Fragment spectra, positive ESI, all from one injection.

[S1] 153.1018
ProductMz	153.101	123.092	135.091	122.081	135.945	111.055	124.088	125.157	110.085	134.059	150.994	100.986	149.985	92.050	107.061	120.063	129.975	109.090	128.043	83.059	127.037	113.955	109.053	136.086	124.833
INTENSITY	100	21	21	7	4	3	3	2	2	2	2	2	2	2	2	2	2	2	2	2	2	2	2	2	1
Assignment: Mass differences fit H2O to 135.091, C3H6 to 111.055. C8H13N2O+; most likely C8H12N2O as [M+H]+. No structure assigned. Elutes at 10.9 min.
Possible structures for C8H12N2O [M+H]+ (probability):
- 2-(3,6-dimethylpyrazin-2-yl)ethanol, Cc1cnc(C)c(CCO)n1 (0.30)
- 2-(5,6-dimethylpyrazin-2-yl)ethanol, Cc1ncc(CCO)nc1C (0.07)
- Cc1cnc(CCO)c(C)n1 (in silico) (0.06)
- none of these (0.57)

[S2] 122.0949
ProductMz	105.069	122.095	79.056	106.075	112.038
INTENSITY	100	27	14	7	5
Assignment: Ion formula probably C8H12N+. Elutes at 11.6 min.

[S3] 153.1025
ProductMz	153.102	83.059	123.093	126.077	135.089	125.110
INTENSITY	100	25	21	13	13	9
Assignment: C8H13N2O+; most likely C8H12N2O as [M+H]+. No structure assigned. Elutes at 12.0 min.

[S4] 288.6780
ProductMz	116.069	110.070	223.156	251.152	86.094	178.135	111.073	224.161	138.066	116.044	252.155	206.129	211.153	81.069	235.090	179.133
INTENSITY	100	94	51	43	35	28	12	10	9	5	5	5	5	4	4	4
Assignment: Fragments with one fitting formula: 86.094 C5H12N+. Elutes at 11.2 min.

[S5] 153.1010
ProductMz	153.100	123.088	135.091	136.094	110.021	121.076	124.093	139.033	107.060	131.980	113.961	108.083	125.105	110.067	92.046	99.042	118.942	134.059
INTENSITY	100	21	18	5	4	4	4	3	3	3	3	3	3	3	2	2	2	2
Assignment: Mass differences fit CO to 125.105. Ion formula probably C8H13N2O+. This scan alone may not settle the call. Elutes at 11.4 min.

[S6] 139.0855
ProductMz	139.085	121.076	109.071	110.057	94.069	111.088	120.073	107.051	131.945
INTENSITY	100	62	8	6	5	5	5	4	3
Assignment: Ion formula C7H11N2O+; adduct and structure open. This scan alone may not settle the call. Elutes at 11.5 min.

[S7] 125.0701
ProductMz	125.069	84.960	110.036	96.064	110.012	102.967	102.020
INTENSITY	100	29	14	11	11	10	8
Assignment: Ion formula probably C6H9N2O+. This scan alone may not settle the call. Elutes at 11.3 min.

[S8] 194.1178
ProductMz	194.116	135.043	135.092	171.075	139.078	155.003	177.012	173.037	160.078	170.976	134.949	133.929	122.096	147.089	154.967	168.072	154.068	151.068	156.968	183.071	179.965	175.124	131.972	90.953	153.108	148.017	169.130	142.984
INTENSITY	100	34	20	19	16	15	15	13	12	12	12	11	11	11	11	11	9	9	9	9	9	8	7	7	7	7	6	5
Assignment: Mass differences fit C3H9N to 135.043. Ion formula probably C11H16NO2+. Elutes at 11.1 min.

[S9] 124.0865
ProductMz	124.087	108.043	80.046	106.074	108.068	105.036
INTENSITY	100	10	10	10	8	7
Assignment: Ion formula C6H10N3+; adduct and structure open. This scan alone may not settle the call. Elutes at 12.0 min.

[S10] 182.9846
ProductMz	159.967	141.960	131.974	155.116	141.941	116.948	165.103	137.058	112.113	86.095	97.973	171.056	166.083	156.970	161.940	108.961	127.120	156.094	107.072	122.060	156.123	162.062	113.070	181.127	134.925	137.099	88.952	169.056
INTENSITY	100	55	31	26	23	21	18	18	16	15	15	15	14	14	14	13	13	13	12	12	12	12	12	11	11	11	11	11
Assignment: Likely inorganic or metal-containing ion. This scan alone may not settle the call. Elutes at 11.2 min.

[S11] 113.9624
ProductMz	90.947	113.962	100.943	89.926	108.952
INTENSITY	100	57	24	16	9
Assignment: Likely iron adduct ion: FeC2H4NO+. This scan alone may not settle the call. Elutes at 11.2 min.

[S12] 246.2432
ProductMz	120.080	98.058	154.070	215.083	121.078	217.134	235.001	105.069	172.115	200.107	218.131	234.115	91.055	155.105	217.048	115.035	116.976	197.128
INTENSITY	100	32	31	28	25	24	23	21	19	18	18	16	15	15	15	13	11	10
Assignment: Ion formula probably C14H32NO2+. This scan alone may not settle the call. Elutes at 11.4 min.

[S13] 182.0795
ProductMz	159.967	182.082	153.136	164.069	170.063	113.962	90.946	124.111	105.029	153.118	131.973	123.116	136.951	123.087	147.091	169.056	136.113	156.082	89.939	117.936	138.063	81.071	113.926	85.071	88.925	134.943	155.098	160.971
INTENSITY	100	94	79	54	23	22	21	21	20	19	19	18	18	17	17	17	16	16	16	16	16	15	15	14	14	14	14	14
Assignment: Mass differences fit H2O to 164.069. Ion formula probably C9H12NO3+. This scan alone may not settle the call. Much of the strong signal is not assigned to this ion. Elutes at 11.5 min.

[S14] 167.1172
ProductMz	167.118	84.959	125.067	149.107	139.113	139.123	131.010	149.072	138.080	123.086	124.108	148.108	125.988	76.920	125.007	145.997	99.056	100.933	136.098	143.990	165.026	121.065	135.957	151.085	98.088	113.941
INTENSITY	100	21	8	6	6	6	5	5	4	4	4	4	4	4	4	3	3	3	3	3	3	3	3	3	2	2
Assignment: Ion formula probably C9H15N2O+. This scan alone may not settle the call. Elutes at 11.2 min.

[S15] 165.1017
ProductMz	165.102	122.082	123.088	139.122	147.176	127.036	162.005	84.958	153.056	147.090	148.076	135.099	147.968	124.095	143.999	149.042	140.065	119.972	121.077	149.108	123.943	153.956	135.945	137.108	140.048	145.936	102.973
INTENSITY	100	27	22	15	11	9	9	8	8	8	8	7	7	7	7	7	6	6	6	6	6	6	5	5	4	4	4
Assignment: Mass differences fit H2O to 147.090. C9H13N2O+; most likely C9H12N2O as [M+H]+. No structure assigned. Elutes at 10.9 min.

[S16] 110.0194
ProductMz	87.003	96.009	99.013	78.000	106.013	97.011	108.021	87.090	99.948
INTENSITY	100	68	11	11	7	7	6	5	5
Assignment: Likely magnesium adduct ion: MgC2H7O2Na+. Elutes at 11.3 min.

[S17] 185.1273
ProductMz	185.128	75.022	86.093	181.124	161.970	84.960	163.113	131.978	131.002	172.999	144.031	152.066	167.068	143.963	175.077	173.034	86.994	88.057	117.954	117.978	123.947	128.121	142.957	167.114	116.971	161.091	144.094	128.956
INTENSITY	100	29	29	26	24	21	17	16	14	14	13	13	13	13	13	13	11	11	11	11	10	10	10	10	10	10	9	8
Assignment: Mass differences fit H2O to 167.114. Ion formula probably C9H17N2O2+. This scan alone may not settle the call. Much of the strong signal is not assigned to this ion. Elutes at 11.4 min.

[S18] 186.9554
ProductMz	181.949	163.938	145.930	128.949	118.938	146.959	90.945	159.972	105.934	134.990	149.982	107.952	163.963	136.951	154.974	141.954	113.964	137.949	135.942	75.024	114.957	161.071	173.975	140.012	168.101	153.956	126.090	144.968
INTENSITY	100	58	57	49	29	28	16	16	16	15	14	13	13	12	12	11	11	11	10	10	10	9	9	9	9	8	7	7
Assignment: Likely inorganic or metal-containing ion. Elutes at 10.8 min.

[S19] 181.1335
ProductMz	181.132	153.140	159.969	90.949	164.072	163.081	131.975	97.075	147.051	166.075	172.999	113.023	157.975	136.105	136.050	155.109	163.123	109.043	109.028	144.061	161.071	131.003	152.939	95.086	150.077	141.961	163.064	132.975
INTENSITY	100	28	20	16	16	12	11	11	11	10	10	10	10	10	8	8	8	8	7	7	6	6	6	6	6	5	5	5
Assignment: Ion formula probably C10H17N2O+. Elutes at 11.4 min.

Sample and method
Organism: Escherichia coli
MS platform: maXis 4G
Study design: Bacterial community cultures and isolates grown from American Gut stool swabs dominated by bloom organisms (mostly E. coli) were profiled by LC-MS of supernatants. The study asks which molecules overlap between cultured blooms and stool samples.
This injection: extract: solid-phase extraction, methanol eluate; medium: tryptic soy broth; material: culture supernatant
Title: AMG Bloom Attack
